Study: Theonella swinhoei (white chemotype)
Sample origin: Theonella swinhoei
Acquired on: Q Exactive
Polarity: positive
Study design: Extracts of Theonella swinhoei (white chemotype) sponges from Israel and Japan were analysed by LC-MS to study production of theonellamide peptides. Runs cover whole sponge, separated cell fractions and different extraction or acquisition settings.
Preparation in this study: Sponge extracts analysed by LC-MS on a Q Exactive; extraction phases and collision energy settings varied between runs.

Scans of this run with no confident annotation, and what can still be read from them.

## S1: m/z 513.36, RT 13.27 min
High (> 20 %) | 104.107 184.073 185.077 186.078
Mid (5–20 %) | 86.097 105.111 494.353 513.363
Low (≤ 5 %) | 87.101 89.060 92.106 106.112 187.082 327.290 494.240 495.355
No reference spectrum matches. Formula: undetermined. Small ions: 104.107 C5H14NO+, 86.097 C5H12N+. Often a marker: 104.107 (choline); isomers are possible.

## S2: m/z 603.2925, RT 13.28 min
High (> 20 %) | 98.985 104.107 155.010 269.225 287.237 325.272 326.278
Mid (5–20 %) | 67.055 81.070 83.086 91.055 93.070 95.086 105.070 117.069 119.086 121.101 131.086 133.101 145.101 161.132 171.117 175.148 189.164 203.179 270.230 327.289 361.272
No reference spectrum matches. Formula: undetermined. Small ions: 171.117 C13H15+, 161.132 C12H17+, 145.101 C11H13+, 133.101 C10H13+, 131.086 C10H11+, 121.101 C9H13+, 119.086 C9H11+, 105.070 C8H9+, 104.107 C5H14NO+, 95.086 C7H11+, 93.070 C7H9+, 91.055 C7H7+, 83.086 C6H11+, 81.070 C6H9+, 67.055 C5H7+. Often a marker: 104.107 (choline); isomers are possible.

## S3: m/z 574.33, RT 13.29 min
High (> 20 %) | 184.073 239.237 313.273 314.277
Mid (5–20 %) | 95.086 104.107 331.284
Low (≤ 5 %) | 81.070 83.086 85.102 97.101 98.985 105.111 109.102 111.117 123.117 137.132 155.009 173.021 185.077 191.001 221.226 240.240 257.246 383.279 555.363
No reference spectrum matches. Formula: undetermined. Small ions: 104.107 C5H14NO+, 95.086 C7H11+.

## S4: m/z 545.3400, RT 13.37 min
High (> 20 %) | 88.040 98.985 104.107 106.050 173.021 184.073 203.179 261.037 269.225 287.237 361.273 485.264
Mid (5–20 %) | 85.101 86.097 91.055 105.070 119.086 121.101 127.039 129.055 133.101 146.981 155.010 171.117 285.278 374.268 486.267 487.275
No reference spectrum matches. Formula: undetermined. Small ions: 133.101 C10H13+, 121.101 C9H13+, 119.086 C9H11+, 106.050 C3H8NO3+, 105.070 C8H9+, 104.107 C5H14NO+, 91.055 C7H7+, 88.040 C3H6NO2+, 86.097 C5H12N+, 85.101 C6H13+. Often a marker: 104.107 (choline); isomers are possible.

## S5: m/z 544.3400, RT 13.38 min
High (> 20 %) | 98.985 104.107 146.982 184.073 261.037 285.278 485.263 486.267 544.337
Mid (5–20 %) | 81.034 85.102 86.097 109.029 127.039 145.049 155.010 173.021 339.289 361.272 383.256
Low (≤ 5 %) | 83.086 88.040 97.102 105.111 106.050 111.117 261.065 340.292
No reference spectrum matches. Formula: undetermined. Small ions: 109.029 C6H5O2+, 104.107 C5H14NO+, 86.097 C5H12N+, 85.102 C6H13+, 81.034 C5H5O+. Often a marker: 104.107 (choline); isomers are possible.

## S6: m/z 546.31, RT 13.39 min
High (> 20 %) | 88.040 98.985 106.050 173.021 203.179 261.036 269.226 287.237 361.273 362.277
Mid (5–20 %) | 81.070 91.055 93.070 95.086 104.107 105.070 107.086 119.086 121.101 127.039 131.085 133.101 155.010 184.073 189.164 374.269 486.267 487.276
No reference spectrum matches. Formula: undetermined. Small ions: 133.101 C10H13+, 131.085 C10H11+, 121.101 C9H13+, 119.086 C9H11+, 107.086 C8H11+, 106.050 C3H8NO3+, 105.070 C8H9+, 104.107 C5H14NO+, 95.086 C7H11+, 93.070 C7H9+, 91.055 C7H7+, 88.040 C3H6NO2+, 81.070 C6H9+. Often a marker: 104.107 (choline); isomers are possible.

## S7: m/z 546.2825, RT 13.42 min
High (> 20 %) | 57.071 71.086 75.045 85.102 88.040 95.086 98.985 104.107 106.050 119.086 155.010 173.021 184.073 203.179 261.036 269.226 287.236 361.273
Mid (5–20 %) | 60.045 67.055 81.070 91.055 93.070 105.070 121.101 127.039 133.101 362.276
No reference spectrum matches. Formula: undetermined. Small ions: 133.101 C10H13+, 121.101 C9H13+, 119.086 C9H11+, 106.050 C3H8NO3+, 105.070 C8H9+, 104.107 C5H14NO+, 95.086 C7H11+, 93.070 C7H9+, 91.055 C7H7+, 88.040 C3H6NO2+, 85.102 C6H13+, 81.070 C6H9+, 75.045 C3H7O2+, 71.086 C5H11+, 67.055 C5H7+, 60.045 C2H6NO+, 57.071 C4H9+. Often a marker: 104.107 (choline), 91.055 (benzyl or tropylium); isomers are possible.

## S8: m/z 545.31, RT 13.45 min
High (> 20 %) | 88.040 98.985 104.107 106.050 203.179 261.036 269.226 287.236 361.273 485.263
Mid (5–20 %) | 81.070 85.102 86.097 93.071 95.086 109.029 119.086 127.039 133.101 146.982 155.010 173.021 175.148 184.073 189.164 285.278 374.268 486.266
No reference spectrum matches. Formula: undetermined. Small ions: 133.101 C10H13+, 127.039 C6H7O3+, 119.086 C9H11+, 109.029 C6H5O2+, 106.050 C3H8NO3+, 104.107 C5H14NO+, 95.086 C7H11+, 93.071 C7H9+, 88.040 C3H6NO2+, 86.097 C5H12N+, 85.102 C6H13+, 81.070 C6H9+. Often a marker: 104.107 (choline); isomers are possible.

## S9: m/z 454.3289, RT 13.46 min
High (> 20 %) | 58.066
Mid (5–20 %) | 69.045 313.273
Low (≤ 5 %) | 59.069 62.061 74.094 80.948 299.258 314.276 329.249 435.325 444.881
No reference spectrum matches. Formula: undetermined. Small ions: 69.045 C3H5N2+, 58.066 C3H8N+.

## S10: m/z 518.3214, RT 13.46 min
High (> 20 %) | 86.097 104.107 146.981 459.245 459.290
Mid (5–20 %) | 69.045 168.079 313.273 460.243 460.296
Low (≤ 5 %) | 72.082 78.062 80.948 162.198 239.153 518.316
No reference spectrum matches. Formula: undetermined. Small ions: 104.107 C5H14NO+, 86.097 C5H12N+, 69.045 C3H5N2+. Often a marker: 104.107 (choline), 86.097 (leucine or isoleucine immonium); isomers are possible.

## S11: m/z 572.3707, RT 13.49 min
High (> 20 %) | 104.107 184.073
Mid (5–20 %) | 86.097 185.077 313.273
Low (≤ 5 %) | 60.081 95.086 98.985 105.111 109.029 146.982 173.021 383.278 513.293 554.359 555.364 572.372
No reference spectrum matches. Formula: undetermined. Small ions: 104.107 C5H14NO+, 86.097 C5H12N+. Often a marker: 104.107 (choline); isomers are possible.

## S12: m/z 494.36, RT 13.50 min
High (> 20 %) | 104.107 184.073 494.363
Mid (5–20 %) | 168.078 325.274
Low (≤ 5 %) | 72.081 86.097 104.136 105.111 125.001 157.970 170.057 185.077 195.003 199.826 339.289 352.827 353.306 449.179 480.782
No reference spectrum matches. Formula: undetermined. Small ions: 104.107 C5H14NO+. Often a marker: 104.107 (choline); isomers are possible.

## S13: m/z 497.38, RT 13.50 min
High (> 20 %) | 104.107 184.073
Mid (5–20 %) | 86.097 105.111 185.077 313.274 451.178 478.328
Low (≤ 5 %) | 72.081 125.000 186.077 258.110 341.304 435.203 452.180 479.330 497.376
A weak lead: LPC O-17:0, C25H54NO6P, [M+H]+. The selected precursor is its M+1 isotope peak.

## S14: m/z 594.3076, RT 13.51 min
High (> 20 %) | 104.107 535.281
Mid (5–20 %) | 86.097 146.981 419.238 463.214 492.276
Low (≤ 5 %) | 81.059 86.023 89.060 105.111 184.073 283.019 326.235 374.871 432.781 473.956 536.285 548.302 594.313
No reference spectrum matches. Formula: undetermined. Small ions: 104.107 C5H14NO+, 86.097 C5H12N+. Often a marker: 104.107 (choline); isomers are possible.

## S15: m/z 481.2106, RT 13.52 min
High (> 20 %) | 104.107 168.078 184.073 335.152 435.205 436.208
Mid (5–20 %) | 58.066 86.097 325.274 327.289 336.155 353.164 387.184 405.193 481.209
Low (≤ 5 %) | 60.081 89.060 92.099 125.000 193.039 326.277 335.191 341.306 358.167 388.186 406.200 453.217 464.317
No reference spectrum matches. Formula: undetermined. Small ions: 104.107 C5H14NO+, 86.097 C5H12N+, 58.066 C3H8N+. Often a marker: 104.107 (choline); isomers are possible.

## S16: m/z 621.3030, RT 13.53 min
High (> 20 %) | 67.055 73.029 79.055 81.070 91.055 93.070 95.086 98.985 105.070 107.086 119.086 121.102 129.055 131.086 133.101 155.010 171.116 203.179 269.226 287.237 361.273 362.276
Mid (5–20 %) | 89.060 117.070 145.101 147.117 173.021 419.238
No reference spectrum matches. Formula: undetermined. Small ions: 147.117 C11H15+, 133.101 C10H13+, 131.086 C10H11+, 129.055 C6H9O3+, 121.102 C9H13+, 119.086 C9H11+, 117.070 C9H9+, 107.086 C8H11+, 105.070 C8H9+, 95.086 C7H11+, 93.070 C7H9+, 91.055 C7H7+, 89.060 C4H9O2+, 81.070 C6H9+, 79.055 C6H7+, 73.029 C3H5O2+, 67.055 C5H7+. Often a marker: 91.055 (benzyl or tropylium), 89.060 (polyethylene glycol unit); isomers are possible.

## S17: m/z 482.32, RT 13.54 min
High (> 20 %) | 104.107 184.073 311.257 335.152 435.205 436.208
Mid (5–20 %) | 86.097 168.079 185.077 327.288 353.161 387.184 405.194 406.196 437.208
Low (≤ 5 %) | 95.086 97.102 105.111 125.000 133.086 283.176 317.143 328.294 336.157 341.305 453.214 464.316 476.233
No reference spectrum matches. Formula: undetermined. Small ions: 104.107 C5H14NO+, 86.097 C5H12N+. Often a marker: 104.107 (choline); isomers are possible.

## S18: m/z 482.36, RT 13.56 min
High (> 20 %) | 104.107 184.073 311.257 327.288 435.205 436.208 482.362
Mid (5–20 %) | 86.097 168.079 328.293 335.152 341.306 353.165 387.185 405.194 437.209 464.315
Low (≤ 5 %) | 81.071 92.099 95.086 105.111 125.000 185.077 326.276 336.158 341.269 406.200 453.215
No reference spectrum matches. Formula: undetermined. Small ions: 104.107 C5H14NO+, 86.097 C5H12N+. Often a marker: 104.107 (choline); isomers are possible.

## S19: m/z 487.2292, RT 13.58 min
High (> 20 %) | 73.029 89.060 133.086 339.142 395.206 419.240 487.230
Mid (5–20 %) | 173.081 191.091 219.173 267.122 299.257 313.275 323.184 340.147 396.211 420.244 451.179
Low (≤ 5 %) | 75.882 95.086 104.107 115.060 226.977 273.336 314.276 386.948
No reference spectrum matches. Formula: undetermined. Small ions: 95.086 C7H11+, 89.060 C4H9O2+, 73.029 C3H5O2+. Often a marker: 89.060 (polyethylene glycol unit); isomers are possible.
